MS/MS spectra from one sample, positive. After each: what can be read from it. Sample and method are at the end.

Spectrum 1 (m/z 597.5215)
large, over 50% at m/z 597.520 [C35H69N2O5+ (precursor)].
medium, 15 to 50% at m/z 115.086 [C5H11N2O+] 355.295 [C20H39N2O3+].
small, up to 15% at m/z 337.284 [C20H37N2O2+] 319.274 [C20H35N2O+] 338.265 [C20H36NO3+] 356.293 101.069 [C4H9N2O+] 373.304 [C20H41N2O4+] 357.313 [C20H41N2O3+] 595.920 133.095 [C5H13N2O2+] 595.434 223.200 595.416 197.080 [C10H13O4+] 320.276 141.061 370.312 159.075 [C6H11N2O3+] 116.070 [C5H10NO2+] 201.087 [C8H13N2O4+].
Call: [M+H]+ of C35H68N2O5; probably NAOrn 14:0/16:0, CCCCCCCCCCCCCC(=O)OC(CCCCCCCC)CCCCCCC(=O)NC(CCCN)C(=O)O or a near isomer. Class: Carboxylic acids and derivatives. Eluted at 11.3 min.
Ranked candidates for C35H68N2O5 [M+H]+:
CCCCCCCCCCCCCCC(=O)OC(CCCCCCC)CCCCCCC(=O)NC(CCCN)C(=O)O 0.20
5-amino-2-(9-undecanoyloxynonadecanoylamino)pentanoic acid, CCCCCCCCCCC(=O)OC(CCCCCCCCCC)CCCCCCCC(=O)NC(CCCN)C(=O)O 0.04
5-amino-2-(9-decanoyloxyicosanoylamino)pentanoic acid, CCCCCCCCCCCC(CCCCCCCC(=O)NC(CCCN)C(=O)O)OC(=O)CCCCCCCCC 0.04
NAOrn 14:0/16:0, CCCCCCCCCCCCCC(=O)OC(CCCCCCCC)CCCCCCC(=O)NC(CCCN)C(=O)O 0.03
other 0.69

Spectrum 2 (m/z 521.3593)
large, over 50% at m/z 521.359 [C32H50NaO4+ (precursor)].
medium, 15 to 50% at m/z 461.337 [C30H46NaO2+ loss of C2H4O2].
small, up to 15% at m/z 479.350 462.340 480.356 518.377 463.347 [C30H48NaO2+ loss of C2H2O2] 519.367 519.402 167.075 201.145.
Call: Ion C32H50NaO4+, likely [M+Na]+ of C32H50O4; structure open. Eluted at 11.2 min.

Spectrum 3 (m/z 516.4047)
large, over 50% at m/z 461.343 439.353 [C30H47O2+ loss of C2H7NO2] 479.349.
medium, 15 to 50% at m/z 440.362 513.307.
small, up to 15% at m/z 383.290 [C26H39O2+ loss of C6H15NO2] 245.150 [C16H21O2+] 387.298 [C29H39+ loss of C3H15NO4] 159.117 [C12H15+] 462.332 234.085 187.147 [C14H19+] 175.146 [C13H19+] 293.207 [C18H29O3+] 369.276 [C25H37O2+ loss of C7H17NO2] 351.183 235.073 479.305 251.045 506.868 513.359 189.118.
Call: Ion formula probably C32H54NO4+. Another ion of the same compound would help confirm this. Eluted at 11.3 min.

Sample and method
Species: Mus musculus
MS platform: maXis
Preparation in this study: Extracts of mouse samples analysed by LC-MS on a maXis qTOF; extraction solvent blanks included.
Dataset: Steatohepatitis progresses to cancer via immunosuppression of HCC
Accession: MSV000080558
